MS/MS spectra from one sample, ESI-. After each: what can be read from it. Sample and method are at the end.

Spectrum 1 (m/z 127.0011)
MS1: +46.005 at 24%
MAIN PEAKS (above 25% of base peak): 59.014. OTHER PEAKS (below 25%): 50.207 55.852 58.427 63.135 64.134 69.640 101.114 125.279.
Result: [M+Na-2H]- of C3H6O4, probably Glyceric acid, O=C(O)C(O)CO. Another ion of the same compound would help confirm this. (p = 0.71). Retention 4.1 min. Collision energy 35.
Peaks: 59.014 = C2H3O2- acetate or sugar cross-ring ion

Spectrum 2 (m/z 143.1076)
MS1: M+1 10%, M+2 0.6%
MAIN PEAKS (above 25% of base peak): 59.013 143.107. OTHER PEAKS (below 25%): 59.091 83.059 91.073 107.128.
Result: Likely formula C8H16O2 ([M-H]-, ion C8H15O2-). (p = 0.89). Retention 4.1 min. Collision energy 35.
Peaks: 59.013 = C2H3O2- | 143.107 = C8H15O2- precursor
Possible structures for C8H16O2 [M-H]- (probability): 0.25 Hexyl acetate, CCCCCCOC(C)=O | 0.75 none of these

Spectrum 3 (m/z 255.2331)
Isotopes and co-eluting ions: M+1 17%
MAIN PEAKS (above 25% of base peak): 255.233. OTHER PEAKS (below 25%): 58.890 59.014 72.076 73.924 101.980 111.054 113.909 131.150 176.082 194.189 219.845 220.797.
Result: Tentative composition C16H31O2-. Retention 4.1 min. Collision energy 35.

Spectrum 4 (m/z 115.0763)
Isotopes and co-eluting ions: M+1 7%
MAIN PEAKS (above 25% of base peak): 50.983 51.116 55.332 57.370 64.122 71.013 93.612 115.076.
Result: Composition C6H11O2-; not identified further. A better scan would help confirm this. Much of the strong signal is not assigned to this ion. Retention 4.2 min. Collision energy 35.

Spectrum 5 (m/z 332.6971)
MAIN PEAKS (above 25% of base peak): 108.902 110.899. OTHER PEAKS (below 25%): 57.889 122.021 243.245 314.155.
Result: Likely inorganic or metal-containing ion. (p = 0.65). Retention 4.2 min. Collision energy 35.

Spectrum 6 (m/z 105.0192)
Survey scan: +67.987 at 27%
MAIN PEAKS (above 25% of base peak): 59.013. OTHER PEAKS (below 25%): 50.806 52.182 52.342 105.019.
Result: Composition C3H5O4-; not identified further. A better scan would help confirm this. (p = 0.97). Retention 4.2 min. Collision energy 35.
Peaks: 59.013 = C2H3O2- | 105.019 = C3H5O4- precursor

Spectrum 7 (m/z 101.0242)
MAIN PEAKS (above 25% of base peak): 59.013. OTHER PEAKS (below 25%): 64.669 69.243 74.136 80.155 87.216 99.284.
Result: Composition C4H5O3-; not identified further. A better scan would help confirm this. (p = 0.96) The spectrum may be mixed. Retention 4.2 min. Collision energy 35.
Peaks: 59.013 = C2H3O2-

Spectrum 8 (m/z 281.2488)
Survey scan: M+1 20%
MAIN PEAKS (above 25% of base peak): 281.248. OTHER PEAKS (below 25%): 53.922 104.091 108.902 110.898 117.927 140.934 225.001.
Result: Tentative composition C18H33O2-. Retention 4.2 min. Collision energy 35.

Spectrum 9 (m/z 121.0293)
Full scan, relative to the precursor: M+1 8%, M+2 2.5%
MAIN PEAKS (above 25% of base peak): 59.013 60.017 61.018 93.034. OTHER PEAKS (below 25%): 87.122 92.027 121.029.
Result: Likely formula C7H6O2 ([M-H]-, ion C7H5O2-). Retention 4.2 min. Collision energy 35.

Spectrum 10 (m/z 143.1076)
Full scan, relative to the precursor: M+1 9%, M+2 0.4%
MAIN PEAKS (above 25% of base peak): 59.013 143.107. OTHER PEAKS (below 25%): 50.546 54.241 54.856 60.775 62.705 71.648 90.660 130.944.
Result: Likely formula C8H16O2 ([M-H]-, ion C8H15O2-). A better scan would help confirm this. (p = 0.77). Retention 4.2 min. Collision energy 35.
Peaks: 59.013 = C2H3O2- | 143.107 = C8H15O2- precursor
Possible structures for C8H16O2 [M-H]- (probability): 0.22 Hexyl acetate, CCCCCCOC(C)=O | 0.78 none of these

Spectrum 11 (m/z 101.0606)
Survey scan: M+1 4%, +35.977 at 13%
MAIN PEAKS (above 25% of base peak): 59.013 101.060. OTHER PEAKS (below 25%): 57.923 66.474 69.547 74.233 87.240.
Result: Likely formula C5H10O2 ([M-H]-, ion C5H9O2-). A better scan would help confirm this. (p = 0.78). Retention 4.3 min. Collision energy 35.
Peaks: 59.013 = C2H3O2- | 101.060 = C5H9O2- precursor

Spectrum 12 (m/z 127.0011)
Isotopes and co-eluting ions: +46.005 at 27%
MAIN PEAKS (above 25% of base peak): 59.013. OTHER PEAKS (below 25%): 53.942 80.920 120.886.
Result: Likely formula C3H6O4 ([M+Na-2H]-, ion C3H4NaO4-). Another ion of the same compound would help confirm this. (p = 0.77). Retention 4.3 min. Collision energy 35.
Peaks: 59.013 = C2H3O2-

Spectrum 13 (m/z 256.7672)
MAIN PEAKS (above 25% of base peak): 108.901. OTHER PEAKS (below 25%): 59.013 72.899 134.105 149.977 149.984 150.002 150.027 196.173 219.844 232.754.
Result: Likely inorganic or metal-containing ion. (p = 0.80) The spectrum may be mixed. Retention 4.3 min. Collision energy 35.

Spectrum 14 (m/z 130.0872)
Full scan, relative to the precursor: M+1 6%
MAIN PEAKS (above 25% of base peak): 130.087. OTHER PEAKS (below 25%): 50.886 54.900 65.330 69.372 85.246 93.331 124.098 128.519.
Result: Composition C6H12NO2-; not identified further. A better scan would help confirm this. Retention 4.3 min. Collision energy 35.

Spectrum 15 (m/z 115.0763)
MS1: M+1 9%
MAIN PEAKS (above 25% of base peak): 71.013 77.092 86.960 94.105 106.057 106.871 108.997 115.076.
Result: Tentative composition C6H11O2-. Much of the strong signal is not assigned to this ion. Retention 4.3 min. Collision energy 35.

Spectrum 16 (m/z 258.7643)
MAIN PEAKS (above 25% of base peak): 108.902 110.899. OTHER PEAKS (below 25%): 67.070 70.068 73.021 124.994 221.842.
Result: Likely inorganic or metal-containing ion. (p = 0.80) The spectrum may be mixed. Retention 4.4 min. Collision energy 35.

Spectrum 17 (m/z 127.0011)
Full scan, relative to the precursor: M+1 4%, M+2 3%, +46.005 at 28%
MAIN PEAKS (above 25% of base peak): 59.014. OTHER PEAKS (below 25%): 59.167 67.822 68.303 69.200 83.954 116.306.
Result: Likely formula C3H6O4 ([M+Na-2H]-, ion C3H4NaO4-). Another ion of the same compound would help confirm this. (p = 0.71). Retention 4.4 min. Collision energy 35.
Peaks: 59.014 = C2H3O2-

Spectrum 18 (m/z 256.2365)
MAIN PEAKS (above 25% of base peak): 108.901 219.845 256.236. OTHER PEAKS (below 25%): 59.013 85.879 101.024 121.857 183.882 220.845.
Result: Tentative composition C16H31O2-. What was isolated is the M+1 isotope of that ion. The spectrum may be mixed. Retention 4.4 min. Collision energy 35.

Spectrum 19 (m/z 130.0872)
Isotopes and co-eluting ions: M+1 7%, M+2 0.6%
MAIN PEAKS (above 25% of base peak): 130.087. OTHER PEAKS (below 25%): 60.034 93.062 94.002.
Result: Tentative composition C6H12NO2-. Retention 4.4 min. Collision energy 35.

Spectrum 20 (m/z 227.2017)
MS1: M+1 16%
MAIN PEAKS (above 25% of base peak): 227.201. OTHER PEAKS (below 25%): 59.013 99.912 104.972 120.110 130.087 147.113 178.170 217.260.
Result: Likely formula C14H28O2 ([M-H]-, ion C14H27O2-). Retention 4.4 min. Collision energy 35.

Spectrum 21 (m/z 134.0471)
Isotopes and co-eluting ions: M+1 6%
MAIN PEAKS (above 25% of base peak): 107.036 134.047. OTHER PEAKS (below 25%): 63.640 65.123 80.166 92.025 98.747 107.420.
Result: [M-H]- of C5H5N5; probably Adenine, Nc1nc[nH]c2ncnc1-2 or a near isomer. (p = 0.70). Retention 4.4 min. Collision energy 35.
Peaks: 92.025 = C4H2N3- | 107.036 = C4H3N4- | 134.047 = C5H4N5- precursor
Possible structures for C5H5N5 [M-H]- (probability): 0.40 Adenine, Nc1nc[nH]c2ncnc1-2 | 0.04 3H-imidazo[4,5-b]pyrazin-5-amine, Nc1cnc2nc[nH]c2n1 | 0.04 2-Aminopurine, Nc1ncc2[nH]cnc2n1 | 0.52 none of these

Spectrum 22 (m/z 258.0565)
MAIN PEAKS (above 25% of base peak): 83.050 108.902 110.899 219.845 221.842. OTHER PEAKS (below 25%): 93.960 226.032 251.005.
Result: Likely inorganic or metal-containing ion. (p = 0.80) The spectrum may be mixed. Retention 4.4 min. Collision energy 35.

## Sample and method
Source: Vibrio cholerae
Instrument: Thermo Fusion Orbitrap
Method: hilic neg
Strain: N16961 background
Material: bacterial cells
Sample: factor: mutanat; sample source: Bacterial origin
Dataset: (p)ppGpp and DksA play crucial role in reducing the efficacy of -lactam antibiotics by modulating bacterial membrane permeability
